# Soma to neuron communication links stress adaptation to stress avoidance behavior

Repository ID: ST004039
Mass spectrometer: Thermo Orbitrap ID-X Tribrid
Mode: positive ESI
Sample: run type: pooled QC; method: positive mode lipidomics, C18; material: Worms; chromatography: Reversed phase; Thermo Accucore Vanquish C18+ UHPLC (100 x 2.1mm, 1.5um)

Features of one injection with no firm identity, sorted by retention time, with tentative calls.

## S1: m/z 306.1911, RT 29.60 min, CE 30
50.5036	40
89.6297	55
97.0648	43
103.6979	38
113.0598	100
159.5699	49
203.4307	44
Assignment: Tentative composition C14H28NO6+. Much of the strong signal is not assigned to this ion.

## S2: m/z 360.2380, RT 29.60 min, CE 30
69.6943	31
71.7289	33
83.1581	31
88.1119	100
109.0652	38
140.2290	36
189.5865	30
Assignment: Tentative composition C18H34NO6+. A better scan would help confirm this. Much of the strong signal is not assigned to this ion.

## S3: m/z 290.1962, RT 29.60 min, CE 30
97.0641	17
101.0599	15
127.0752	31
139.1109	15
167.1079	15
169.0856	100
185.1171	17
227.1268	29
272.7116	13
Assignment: Likely formula C14H24O5 ([M+NH4]+, ion C14H28NO5+). Much of the strong signal is not assigned to this ion. The spectrum may be mixed.

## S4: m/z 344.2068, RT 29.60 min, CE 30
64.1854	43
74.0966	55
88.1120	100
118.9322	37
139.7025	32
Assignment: Tentative composition C17H30NO6+. A better scan would help confirm this. Confidence 0.84. The spectrum may be mixed.
Fragment ions: m/z 74.0966 C4H12N+; m/z 88.1120 C5H14N+

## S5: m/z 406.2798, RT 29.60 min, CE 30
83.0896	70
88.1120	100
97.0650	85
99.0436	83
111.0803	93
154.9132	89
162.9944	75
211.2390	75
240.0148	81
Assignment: Tentative composition C20H40NO7+. A better scan would help confirm this. Much of the strong signal is not assigned to this ion. The spectrum may be mixed.

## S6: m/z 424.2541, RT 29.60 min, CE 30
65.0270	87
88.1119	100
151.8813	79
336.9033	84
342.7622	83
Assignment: Tentative composition C19H38NO9+. This ion alone may not settle the call. Much of the strong signal is not assigned to this ion.

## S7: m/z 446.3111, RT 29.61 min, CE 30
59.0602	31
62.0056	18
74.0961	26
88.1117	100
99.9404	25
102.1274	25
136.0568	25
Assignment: Tentative composition C23H44NO7+. A better scan would help confirm this. Confidence 0.72. The spectrum may be mixed.
Fragment ions: m/z 74.0961 C4H12N+; m/z 88.1117 C5H14N+; m/z 102.1274 C6H16N+

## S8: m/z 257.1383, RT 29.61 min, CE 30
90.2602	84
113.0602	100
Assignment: Ion formula C13H21O5+; adduct and structure open. This ion alone may not settle the call. Confidence 0.98.
Fragment ions: m/z 113.0602 C6H9O2+

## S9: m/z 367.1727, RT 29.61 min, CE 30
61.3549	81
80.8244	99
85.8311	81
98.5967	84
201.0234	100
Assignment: Ion formula C17H28NaO7+; adduct and structure open. This ion alone may not settle the call. Much of the strong signal is not assigned to this ion. The spectrum may be mixed.

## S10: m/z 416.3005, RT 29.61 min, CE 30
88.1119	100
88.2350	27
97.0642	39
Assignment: Tentative composition C22H42NO6+. A better scan would help confirm this. Confidence 0.71. The spectrum may be mixed.
Fragment ions: m/z 88.1119 C5H14N+; m/z 97.0642 C6H9O+

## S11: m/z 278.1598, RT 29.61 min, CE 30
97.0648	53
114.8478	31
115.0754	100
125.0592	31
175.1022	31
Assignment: Tentative composition C12H24NO6+. Confidence 0.76.
Fragment ions: m/z 97.0648 C6H9O+; m/z 115.0754 C6H11O2+; m/z 125.0592 C7H9O2+

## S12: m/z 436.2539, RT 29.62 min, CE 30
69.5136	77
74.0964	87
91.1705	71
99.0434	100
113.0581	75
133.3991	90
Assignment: Tentative composition C20H38NO9+. This ion alone may not settle the call. Much of the strong signal is not assigned to this ion.

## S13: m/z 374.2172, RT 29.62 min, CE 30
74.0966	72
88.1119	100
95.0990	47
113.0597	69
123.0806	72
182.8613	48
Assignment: Tentative composition C18H32NO7+. A better scan would help confirm this. Confidence 0.71. The spectrum may be mixed.
Fragment ions: m/z 74.0966 C4H12N+; m/z 88.1119 C5H14N+; m/z 113.0597 C6H9O2+; m/z 123.0806 C8H11O+

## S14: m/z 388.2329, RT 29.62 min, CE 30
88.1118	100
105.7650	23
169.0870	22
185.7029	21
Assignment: Tentative composition C19H34NO7+. A better scan would help confirm this. Confidence 0.86. The spectrum may be mixed.
Fragment ions: m/z 88.1118 C5H14N+

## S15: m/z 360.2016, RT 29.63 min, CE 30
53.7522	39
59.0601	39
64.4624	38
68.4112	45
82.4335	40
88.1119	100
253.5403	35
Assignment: Tentative composition C17H30NO7+. A better scan would help confirm this. Much of the strong signal is not assigned to this ion. The spectrum may be mixed.

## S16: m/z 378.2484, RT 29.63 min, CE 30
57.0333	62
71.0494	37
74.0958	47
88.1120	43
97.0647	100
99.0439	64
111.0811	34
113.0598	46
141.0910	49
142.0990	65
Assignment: Ion formula C18H36NO7+; adduct and structure open. A better scan would help confirm this. Confidence 0.94. The spectrum may be mixed.
Fragment ions: m/z 57.0333 C3H5O+; m/z 71.0494 C4H7O+; m/z 97.0647 C6H9O+; m/z 99.0439 C5H7O2+; m/z 111.0811 C7H11O+; m/z 113.0598 C6H9O2+; m/z 141.0910 C8H13O2+

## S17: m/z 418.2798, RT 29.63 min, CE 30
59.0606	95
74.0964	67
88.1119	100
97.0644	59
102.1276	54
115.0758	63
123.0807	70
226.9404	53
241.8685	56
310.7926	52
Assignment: Tentative composition C21H40NO7+. A better scan would help confirm this. Confidence 0.88. The spectrum may be mixed.
Fragment ions: m/z 74.0964 C4H12N+; m/z 88.1119 C5H14N+; m/z 97.0644 C6H9O+; m/z 102.1276 C6H16N+; m/z 115.0758 C6H11O2+; m/z 123.0807 C8H11O+

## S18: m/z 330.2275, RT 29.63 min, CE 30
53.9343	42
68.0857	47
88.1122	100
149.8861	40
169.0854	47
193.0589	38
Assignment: Ion formula C17H32NO5+; adduct and structure open. Much of the strong signal is not assigned to this ion. The spectrum may be mixed.

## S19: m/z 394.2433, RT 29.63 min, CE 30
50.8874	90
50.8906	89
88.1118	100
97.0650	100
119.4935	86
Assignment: Tentative composition C18H36NO8+. This ion alone may not settle the call. Much of the strong signal is not assigned to this ion.

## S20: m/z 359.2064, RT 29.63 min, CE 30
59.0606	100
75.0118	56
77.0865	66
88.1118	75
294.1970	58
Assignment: Tentative composition C18H31O7+. This ion alone may not settle the call. Much of the strong signal is not assigned to this ion. The spectrum may be mixed.

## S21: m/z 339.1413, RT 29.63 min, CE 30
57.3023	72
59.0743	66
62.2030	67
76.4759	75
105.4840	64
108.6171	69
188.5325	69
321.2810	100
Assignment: Ion formula C15H24NaO7+; adduct and structure open. This ion alone may not settle the call. Much of the strong signal is not assigned to this ion. The spectrum may be mixed.

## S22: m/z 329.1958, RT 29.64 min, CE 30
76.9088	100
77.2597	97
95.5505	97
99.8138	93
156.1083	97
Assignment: Tentative composition C17H29O6+. This ion alone may not settle the call. Much of the strong signal is not assigned to this ion. The spectrum may be mixed.

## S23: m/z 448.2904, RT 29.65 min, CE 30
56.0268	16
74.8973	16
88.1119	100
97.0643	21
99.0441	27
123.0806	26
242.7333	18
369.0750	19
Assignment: Tentative composition C22H42NO8+. Confidence 0.51.
Fragment ions: m/z 88.1119 C5H14N+; m/z 97.0643 C6H9O+; m/z 99.0441 C5H7O2+; m/z 123.0806 C8H11O+

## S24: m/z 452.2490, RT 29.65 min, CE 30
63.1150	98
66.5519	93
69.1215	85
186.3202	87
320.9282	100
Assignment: Tentative composition C20H38NO10+. This ion alone may not settle the call. Much of the strong signal is not assigned to this ion.

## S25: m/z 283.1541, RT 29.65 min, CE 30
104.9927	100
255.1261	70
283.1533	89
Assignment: Ion formula C15H23O5+; adduct and structure open. May be an in-source fragment. The spectrum may be mixed.

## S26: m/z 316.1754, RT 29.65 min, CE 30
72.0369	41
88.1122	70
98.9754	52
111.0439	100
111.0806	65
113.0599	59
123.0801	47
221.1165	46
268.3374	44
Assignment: Tentative composition C15H26NO6+. A better scan would help confirm this. Confidence 0.90. The spectrum may be mixed.
Fragment ions: m/z 88.1122 C5H14N+; m/z 111.0439 C6H7O2+; m/z 111.0806 C7H11O+; m/z 113.0599 C6H9O2+; m/z 123.0801 C8H11O+; m/z 221.1165 C13H17O3+ (C2H9NO3 lost)

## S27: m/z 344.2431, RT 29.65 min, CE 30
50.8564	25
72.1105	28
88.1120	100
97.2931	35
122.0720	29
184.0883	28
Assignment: Ion formula C18H34NO5+; adduct and structure open. A better scan would help confirm this. Confidence 0.90. The spectrum may be mixed.
Fragment ions: m/z 88.1120 C5H14N+; m/z 122.0720 C8H10O+•; m/z 184.0883 C13H12O+•

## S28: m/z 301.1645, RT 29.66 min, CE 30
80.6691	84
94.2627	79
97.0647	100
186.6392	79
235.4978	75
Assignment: Ion formula C15H25O6+; adduct and structure open. This ion alone may not settle the call. Much of the strong signal is not assigned to this ion.

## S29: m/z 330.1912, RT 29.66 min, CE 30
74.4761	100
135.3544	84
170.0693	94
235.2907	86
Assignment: Tentative composition C16H28NO6+. A better scan would help confirm this. Much of the strong signal is not assigned to this ion. The spectrum may be mixed.

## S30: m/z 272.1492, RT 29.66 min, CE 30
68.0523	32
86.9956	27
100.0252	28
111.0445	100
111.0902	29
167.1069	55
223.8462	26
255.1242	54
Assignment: Ion formula C13H22NO5+; adduct and structure open. A better scan would help confirm this. Confidence 0.97.
Fragment ions: m/z 111.0445 C6H7O2+; m/z 167.1069 C10H15O2+
